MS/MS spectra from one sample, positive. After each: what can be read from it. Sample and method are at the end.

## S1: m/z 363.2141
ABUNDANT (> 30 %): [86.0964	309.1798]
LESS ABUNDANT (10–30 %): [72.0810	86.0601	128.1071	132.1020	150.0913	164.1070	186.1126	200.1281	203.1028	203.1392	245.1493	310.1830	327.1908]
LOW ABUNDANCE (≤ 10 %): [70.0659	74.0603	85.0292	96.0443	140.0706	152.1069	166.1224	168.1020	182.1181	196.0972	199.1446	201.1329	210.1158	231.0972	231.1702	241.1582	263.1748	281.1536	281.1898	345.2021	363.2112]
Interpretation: Ion C16H31N2O7+, likely [M+H]+ of C16H30N2O7; structure open. Estimated probability 0.85. Eluted at 72 s.
Fragment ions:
70.0659: C4H8N+
72.0810: C4H10N+
74.0603: C3H8NO+
86.0601: C4H8NO+
86.0964: C5H12N+
96.0443: C5H6NO+
128.1071: C7H14NO+
132.1020: C6H14NO2+
140.0706: C7H10NO2+
150.0913: C9H12NO+
152.1069: C9H14NO+
164.1070: C10H14NO+
166.1224: C10H16NO+
168.1020: C9H14NO2+
182.1181: C10H16NO2+
186.1126: C9H16NO3+
196.0972: C10H14NO3+
199.1446: C10H19N2O2+
200.1281: C10H18NO3+
203.1028: C8H15N2O4+
203.1392: C9H19N2O3+
231.0972: C9H15N2O5+
231.1702: C11H23N2O3+
245.1493: C11H21N2O4+
263.1748: C15H23N2O2+
309.1798: C16H25N2O4+ (loss of 3 H2O)
327.1908: C16H27N2O5+ (loss of 2 H2O)
345.2021: C16H29N2O6+ (loss of H2O)
363.2112: C16H31N2O7+ precursor

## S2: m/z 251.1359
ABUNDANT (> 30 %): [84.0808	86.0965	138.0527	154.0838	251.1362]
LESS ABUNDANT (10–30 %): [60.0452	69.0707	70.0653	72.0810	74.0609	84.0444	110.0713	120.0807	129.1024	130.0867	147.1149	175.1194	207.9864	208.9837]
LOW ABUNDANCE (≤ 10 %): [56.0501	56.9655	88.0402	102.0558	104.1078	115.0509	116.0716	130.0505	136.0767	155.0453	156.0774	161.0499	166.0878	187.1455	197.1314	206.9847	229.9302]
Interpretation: Ion C11H20N2NaO3+, likely [M+Na]+ of C11H20N2O3; structure open. Class: Carboxylic acids and derivatives. This scan alone may not settle the call. Estimated probability 0.72. Eluted at 77 s.
Fragment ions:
56.0501: C3H6N+
60.0452: C2H6NO+
69.0707: C5H9+
70.0653: C4H8N+
72.0810: C4H10N+
74.0609: C3H8NO+
84.0444: C4H6NO+
84.0808: C5H10N+
86.0965: C5H12N+
88.0402: C3H6NO2+
104.1078: C5H14NO+
116.0716: C5H10NO2+
120.0807: C8H10N+
129.1024: C6H13N2O+
130.0867: C6H12NO2+
136.0767: C8H10NO+
138.0527: C5H9NNaO2+
154.0838: C6H13NNaO2+ (loss of C5H7NO)
175.1194: C9H16N2Na+ (loss of C2H4O3)
251.1362: C11H20N2NaO3+ precursor

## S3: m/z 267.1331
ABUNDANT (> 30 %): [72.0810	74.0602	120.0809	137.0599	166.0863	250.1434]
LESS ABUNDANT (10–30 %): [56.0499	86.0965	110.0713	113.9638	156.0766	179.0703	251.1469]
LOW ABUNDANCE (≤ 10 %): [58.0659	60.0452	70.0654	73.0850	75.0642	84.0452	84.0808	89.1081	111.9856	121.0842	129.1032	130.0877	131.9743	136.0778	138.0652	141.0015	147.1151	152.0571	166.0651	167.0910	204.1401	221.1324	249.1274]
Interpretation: [M+H]+ of C13H18N2O4; probably H-Thr-Phe-OH, CC(O)C(N)C(=O)NC(Cc1ccccc1)C(=O)O or a near isomer. Class: Carboxylic acids and derivatives. Estimated probability 0.79. Eluted at 65 s.
Fragment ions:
56.0499: C3H6N+
58.0659: C3H8N+
60.0452: C2H6NO+
70.0654: C4H8N+
72.0810: C4H10N+
74.0602: C3H8NO+
84.0452: C4H6NO+
84.0808: C5H10N+
86.0965: C5H12N+
120.0809: C8H10N+
137.0599: C8H9O2+
166.0651: C12H8N+
166.0863: C9H12NO2+
179.0703: C10H11O3+ (loss of C3H8N2O)
Chance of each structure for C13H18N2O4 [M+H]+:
0.79 H-Thr-Phe-OH, CC(O)C(N)C(=O)NC(Cc1ccccc1)C(=O)O
0.21 other

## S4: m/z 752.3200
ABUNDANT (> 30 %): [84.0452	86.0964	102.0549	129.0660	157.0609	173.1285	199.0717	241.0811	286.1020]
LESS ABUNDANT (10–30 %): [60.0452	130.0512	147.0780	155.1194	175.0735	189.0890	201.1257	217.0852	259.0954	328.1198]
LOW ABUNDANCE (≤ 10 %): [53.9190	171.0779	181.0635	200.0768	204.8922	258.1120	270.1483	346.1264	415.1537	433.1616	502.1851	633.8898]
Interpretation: Fragments with one fitting formula: 102.0549 C4H8NO2+, 86.0964 C5H12N+, 84.0452 C4H6NO+, 60.0452 C2H6NO+. Possible markers: 86.0964 (leucine or isoleucine immonium), 84.0452 (glutamate or glutamine fragment). Eluted at 68 s.

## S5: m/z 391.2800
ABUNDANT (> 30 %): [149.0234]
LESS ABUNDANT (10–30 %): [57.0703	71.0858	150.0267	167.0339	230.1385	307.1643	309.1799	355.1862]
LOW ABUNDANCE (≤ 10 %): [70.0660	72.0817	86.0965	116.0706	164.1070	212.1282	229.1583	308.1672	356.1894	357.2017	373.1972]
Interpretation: Fragments with one fitting formula: 116.0706 C5H10NO2+, 86.0965 C5H12N+, 71.0858 C5H11+, 57.0703 C4H9+. Eluted at 69 s.

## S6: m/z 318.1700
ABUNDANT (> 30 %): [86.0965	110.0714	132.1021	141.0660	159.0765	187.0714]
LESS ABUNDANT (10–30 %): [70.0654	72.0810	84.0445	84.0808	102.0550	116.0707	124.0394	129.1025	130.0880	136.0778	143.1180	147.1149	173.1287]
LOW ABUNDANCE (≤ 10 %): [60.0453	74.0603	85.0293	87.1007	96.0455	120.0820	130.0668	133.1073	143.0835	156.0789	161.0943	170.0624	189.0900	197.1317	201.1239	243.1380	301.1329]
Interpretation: Fragments with one fitting formula: 116.0707 C5H10NO2+, 102.0550 C4H8NO2+, 96.0455 C5H6NO+, 86.0965 C5H12N+, 85.0293 C4H5O2+, 84.0808 C5H10N+, 84.0445 C4H6NO+, 74.0603 C3H8NO+, 72.0810 C4H10N+, 70.0654 C4H8N+, 60.0453 C2H6NO+. Possible markers: 86.0965 (leucine or isoleucine immonium), 84.0808 (lysine or pipecolate immonium), 84.0445 (glutamate or glutamine fragment). Eluted at 75 s.

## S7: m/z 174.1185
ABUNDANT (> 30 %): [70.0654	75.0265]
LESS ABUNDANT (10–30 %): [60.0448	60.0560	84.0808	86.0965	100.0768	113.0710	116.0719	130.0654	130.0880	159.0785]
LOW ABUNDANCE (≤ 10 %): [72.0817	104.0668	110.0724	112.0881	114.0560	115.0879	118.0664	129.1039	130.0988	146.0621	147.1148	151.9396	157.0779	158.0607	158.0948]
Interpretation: No confident match or formula. Eluted at 66 s.

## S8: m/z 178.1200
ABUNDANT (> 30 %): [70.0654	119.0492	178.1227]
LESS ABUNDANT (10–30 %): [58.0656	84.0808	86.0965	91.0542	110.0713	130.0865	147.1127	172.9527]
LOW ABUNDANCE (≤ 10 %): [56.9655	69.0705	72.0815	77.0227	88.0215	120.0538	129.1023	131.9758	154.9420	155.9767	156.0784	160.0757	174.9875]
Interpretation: Ion C11H16NO+, likely [M+H]+ of C11H15NO; structure open. Estimated probability 0.86. Eluted at 79 s.
Fragment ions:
58.0656: C3H8N+
70.0654: C4H8N+
72.0815: C4H10N+
84.0808: C5H10N+ (loss of C6H6O)
86.0965: C5H12N+ (loss of C6H4O)
91.0542: C7H7+ (loss of C4H9NO)
119.0492: C8H7O+ (loss of C3H9N)
178.1227: C11H16NO+ precursor

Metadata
Organism: Mus musculus
MS platform: Q Exactive
Study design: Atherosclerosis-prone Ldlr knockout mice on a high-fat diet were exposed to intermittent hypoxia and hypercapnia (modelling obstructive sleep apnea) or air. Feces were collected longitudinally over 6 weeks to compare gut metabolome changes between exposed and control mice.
This injection: treatment: intermittent hypoxia and hypercapnia; genotype: Ldlr knockout; method: RPLC positive mode Q Exactive; health: obstructive sleep apnea model; time: age 13.5 weeks; material: feces; medium: high-fat diet
Dataset: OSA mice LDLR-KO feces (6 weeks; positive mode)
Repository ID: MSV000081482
